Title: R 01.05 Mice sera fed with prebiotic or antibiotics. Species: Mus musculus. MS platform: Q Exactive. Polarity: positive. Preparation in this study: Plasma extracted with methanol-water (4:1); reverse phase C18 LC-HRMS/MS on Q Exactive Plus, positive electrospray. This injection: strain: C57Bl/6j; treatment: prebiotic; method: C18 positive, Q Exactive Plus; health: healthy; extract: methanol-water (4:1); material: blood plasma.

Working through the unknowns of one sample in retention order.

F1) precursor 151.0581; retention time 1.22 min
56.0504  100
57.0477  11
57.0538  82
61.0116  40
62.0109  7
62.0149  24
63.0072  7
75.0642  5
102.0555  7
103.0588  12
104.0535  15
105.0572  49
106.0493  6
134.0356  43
By mass alone: 56.0504 C3H6N+. Formula: undetermined. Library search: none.

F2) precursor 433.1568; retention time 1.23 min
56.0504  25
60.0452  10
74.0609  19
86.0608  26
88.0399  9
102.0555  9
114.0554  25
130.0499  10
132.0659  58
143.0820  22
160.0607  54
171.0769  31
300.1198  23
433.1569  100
Ion formula probably C16H25N4O10+. (p = 0.57).
Annotated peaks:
- 56.0504 C3H6N+
- 60.0452 C2H6NO+
- 74.0609 C3H8NO+
- 86.0608 C4H8NO+
- 88.0399 C3H6NO2+
- 102.0555 C4H8NO2+
- 114.0554 C5H8NO2+
- 130.0499 C5H8NO3+
- 132.0659 C5H10NO3+
- 143.0820 C6H11N2O2+
- 160.0607 C6H10NO4+
- 171.0769 C7H11N2O3+
- 300.1198 C12H18N3O6+
- 433.1569 C16H25N4O10+ precursor

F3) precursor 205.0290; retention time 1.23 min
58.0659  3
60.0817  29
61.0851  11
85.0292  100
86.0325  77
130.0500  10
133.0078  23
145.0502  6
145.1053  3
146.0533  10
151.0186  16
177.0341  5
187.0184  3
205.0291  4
By mass alone: 130.0500 C5H8NO3+, 85.0292 C4H5O2+. Often a marker: 85.0292 (the acylcarnitine marker); isomers are possible. Formula: undetermined. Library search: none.

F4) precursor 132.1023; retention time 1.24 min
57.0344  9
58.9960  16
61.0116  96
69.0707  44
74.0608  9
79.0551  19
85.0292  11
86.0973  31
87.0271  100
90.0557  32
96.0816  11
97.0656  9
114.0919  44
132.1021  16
Ion C6H14NO2+, likely [M+H]+ of C6H13NO2; structure open. Some main peaks are unassigned, so the spectrum may be mixed.

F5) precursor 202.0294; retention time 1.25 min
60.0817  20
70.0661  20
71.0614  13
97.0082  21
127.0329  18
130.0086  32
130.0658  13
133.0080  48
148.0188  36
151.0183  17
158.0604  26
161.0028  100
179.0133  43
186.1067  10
By mass alone: 71.0614 C3H7N2+, 70.0661 C4H8N+. Often a marker: 70.0661 (proline immonium); isomers are possible. Formula: undetermined. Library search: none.

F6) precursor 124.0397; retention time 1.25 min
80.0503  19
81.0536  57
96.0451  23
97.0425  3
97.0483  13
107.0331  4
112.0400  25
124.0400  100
The ion is C6H6NO2+.

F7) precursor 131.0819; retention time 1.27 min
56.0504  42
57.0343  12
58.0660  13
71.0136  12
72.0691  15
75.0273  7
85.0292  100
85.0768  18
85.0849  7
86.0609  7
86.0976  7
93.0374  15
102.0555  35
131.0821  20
Ion C5H11N2O2+, likely [M+H]+ of C5H10N2O2; structure open. (p = 0.81).
Possible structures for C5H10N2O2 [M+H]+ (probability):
- CN1CNC(C(=O)O)C1 (in silico): 0.05
- 2-methylimidazolidine-4-carboxylic acid, CC1NCC(C(=O)O)N1: 0.05
- other: 0.90
Annotated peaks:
- 56.0504 C3H6N+
- 57.0343 C3H5O+
- 58.0660 C3H8N+
- 71.0136 C3H3O2+
- 85.0292 C4H5O2+
- 85.0768 C4H9N2+
- 86.0609 C4H8NO+
- 102.0555 C4H8NO2+
- 131.0821 C5H11N2O2+ precursor

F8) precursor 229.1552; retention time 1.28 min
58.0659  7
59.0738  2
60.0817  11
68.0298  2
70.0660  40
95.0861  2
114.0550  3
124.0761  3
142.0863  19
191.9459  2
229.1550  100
The ion is C11H21N2O3+. Likely class: Carboxylic acids and derivatives. (p = 0.99).
Possible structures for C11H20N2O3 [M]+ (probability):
- Tmap, CC(C(=O)N1CCCC1C(=O)[O-])[N+](C)(C)C: 0.60
- other: 0.40
Annotated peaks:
- 58.0659 C3H8N+
- 60.0817 C3H10N+
- 70.0660 C4H8N+
- 95.0861 C7H11+
- 114.0550 C5H8NO2+
- 124.0761 C7H10NO+
- 142.0863 C7H12NO2+
- 229.1550 C11H21N2O3+ precursor
